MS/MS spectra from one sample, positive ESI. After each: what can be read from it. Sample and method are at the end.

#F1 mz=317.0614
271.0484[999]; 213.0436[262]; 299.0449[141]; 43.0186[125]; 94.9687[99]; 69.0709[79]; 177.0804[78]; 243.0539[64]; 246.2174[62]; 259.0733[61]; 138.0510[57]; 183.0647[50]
Low-mass fragments fit 69.0709 C5H9+, 43.0186 C2H3O+. Observed at 4432 s.

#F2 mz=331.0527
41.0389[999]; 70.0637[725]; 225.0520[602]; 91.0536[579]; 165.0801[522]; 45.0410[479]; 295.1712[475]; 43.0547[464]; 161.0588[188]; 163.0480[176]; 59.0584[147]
Low-mass fragments fit 43.0547 C3H7+, 41.0389 C3H5+. Observed at 4407 s.

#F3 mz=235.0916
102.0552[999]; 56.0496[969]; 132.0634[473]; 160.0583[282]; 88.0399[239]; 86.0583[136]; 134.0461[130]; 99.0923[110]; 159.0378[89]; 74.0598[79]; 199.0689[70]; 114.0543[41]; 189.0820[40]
[M+H]+ of C8H14N2O6; best candidate, uncertain: Ethylenediaminetriacetic acid, O=C(O)CNCCN(CC(=O)O)CC(=O)O. This scan alone may not settle the call. Observed at 4416 s.
Possible structures for C8H14N2O6 [M+H]+ (probability): Ethylenediaminetriacetic acid, O=C(O)CNCCN(CC(=O)O)CC(=O)O 66% | not listed 34%
Peak assignments: 56.0496 = C3H6N+ (C5H9NO6 lost) | 74.0598 = C3H8NO+ (C5H7NO5 lost) | 88.0399 = C3H6NO2+ (C5H9NO4 lost) | 99.0923 = C5H11N2+ (C3H4O6 lost) | 102.0552 = C4H8NO2+ (C4H7NO4 lost) | 114.0543 = C5H8NO2+ (C3H7NO4 lost)

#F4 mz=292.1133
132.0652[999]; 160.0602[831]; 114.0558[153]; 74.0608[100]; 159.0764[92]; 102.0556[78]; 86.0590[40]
Tentatively NC(=O)CN(CCN(CC(=O)O)CC(=O)O)CC(=O)O or a related isomer (C10H17N3O7, [M+H]+). Likely class: Carboxylic acids and derivatives. Observed at 4413 s.
Possible structures for C10H17N3O7 [M+H]+ (probability): NC(=O)CN(CCN(CC(=O)O)CC(=O)O)CC(=O)O 40% | not listed 60%
Peak assignments: 74.0608 = C3H8NO+ | 86.0590 = C4H8NO+ | 102.0556 = C4H8NO2+ (C6H10N2O5 lost) | 114.0558 = C5H8NO2+ (C5H10N2O5 lost) | 132.0652 = C5H10NO3+ (C5H8N2O4 lost) | 159.0764 = C6H11N2O3+ (C4H7NO4 lost) | 160.0602 = C6H10NO4+ (C4H8N2O3 lost)

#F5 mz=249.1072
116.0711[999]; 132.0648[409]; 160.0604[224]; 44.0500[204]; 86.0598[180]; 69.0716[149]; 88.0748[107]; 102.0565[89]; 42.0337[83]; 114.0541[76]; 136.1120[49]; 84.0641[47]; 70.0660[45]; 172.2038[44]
Tentatively 2-[2-[bis(carboxymethyl)amino]ethyl-methylamino]acetic acid, CN(CCN(CC(=O)O)CC(=O)O)CC(=O)O or a related isomer (C9H16N2O6, [M+H]+). Likely class: Carboxylic acids and derivatives. Observed at 4412 s.
Possible structures for C9H16N2O6 [M+H]+ (probability): 2-[2-[bis(carboxymethyl)amino]ethyl-methylamino]acetic acid, CN(CCN(CC(=O)O)CC(=O)O)CC(=O)O 30% | CC(NCCN(CC(=O)O)CC(=O)O)C(=O)O (in silico) 6% | not listed 64%
Peak assignments: 42.0337 = C2H4N+ | 44.0500 = C2H6N+ | 70.0660 = C4H8N+ (C5H9NO6 lost) | 86.0598 = C4H8NO+ (C5H9NO5 lost) | 88.0748 = C4H10NO+ (C5H7NO5 lost) | 114.0541 = C5H8NO2+ (C4H9NO4 lost) | 116.0711 = C5H10NO2+ (C4H7NO4 lost) | 132.0648 = C5H10NO3+ (C4H7NO3 lost) | 160.0604 = C6H10NO4+ (C3H7NO2 lost)

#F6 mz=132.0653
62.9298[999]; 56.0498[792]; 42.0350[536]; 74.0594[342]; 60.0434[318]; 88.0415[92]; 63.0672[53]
Ion C5H10NO3+, likely [M+H]+ of C5H9NO3; structure open. Observed at 4430 s.
Possible structures for C5H9NO3 [M+H]+ (probability): 3-(2-hydroxyethyl)-1,3-oxazolidin-5-one, O=C1CN(CCO)CO1 8% | 3-(2-hydroxyethyl)-1,3-oxazolidin-4-one, O=C1COCN1CCO 5% | not listed 87%
Peak assignments: 42.0350 = C2H4N+ (C3H6O3 lost) | 56.0498 = C3H6N+ (C2H4O3 lost) | 60.0434 = C2H6NO+ (C3H4O2 lost) | 74.0594 = C3H8NO+ (C2H2O2 lost)

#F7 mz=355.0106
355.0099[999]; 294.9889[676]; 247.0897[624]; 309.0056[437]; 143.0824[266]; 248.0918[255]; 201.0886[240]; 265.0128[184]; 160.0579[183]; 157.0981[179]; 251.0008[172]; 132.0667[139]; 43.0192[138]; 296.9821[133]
Neutral losses: CH2O2 to 309.0056, C2H4O2 to 294.9889. Observed at 4435 s.

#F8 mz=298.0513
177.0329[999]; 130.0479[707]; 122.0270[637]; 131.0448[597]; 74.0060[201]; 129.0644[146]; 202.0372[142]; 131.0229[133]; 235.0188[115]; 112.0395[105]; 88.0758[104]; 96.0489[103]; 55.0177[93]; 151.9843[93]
Likely Cystinylglycine, NC(CSSCC(N)C(=O)NCC(=O)O)C(=O)O or a close isomer (C8H15N3O5S2, [M+H]+). Likely class: Carboxylic acids and derivatives. Observed at 4426 s.
Possible structures for C8H15N3O5S2 [M+H]+ (probability): Cystinylglycine, NC(CSSCC(N)C(=O)NCC(=O)O)C(=O)O 80% | NCC(=O)NC(CSSCC(N)C(=O)O)C(=O)O 4% | not listed 16%
Peak assignments: 55.0177 = C3H3O+ | 74.0060 = C2H4NS+ | 88.0758 = C4H10NO+ | 112.0395 = C5H6NO2+ (C3H10N2O3S2 lost) | 122.0270 = C3H8NO2S+ (C5H8N2O3S lost) | 131.0448 = C4H7N2O3+ (C4H9NO2S2 lost) | 151.9843 = C3H6NO2S2+ (C5H10N2O3 lost) | 177.0329 = C5H9N2O3S+ (C3H7NO2S lost) | 235.0188 = C7H11N2O3S2+ (CH5NO2 lost)

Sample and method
Organism: Homo sapiens
Mass spectrometer: 6545 Q-TOF LC/MS
Study: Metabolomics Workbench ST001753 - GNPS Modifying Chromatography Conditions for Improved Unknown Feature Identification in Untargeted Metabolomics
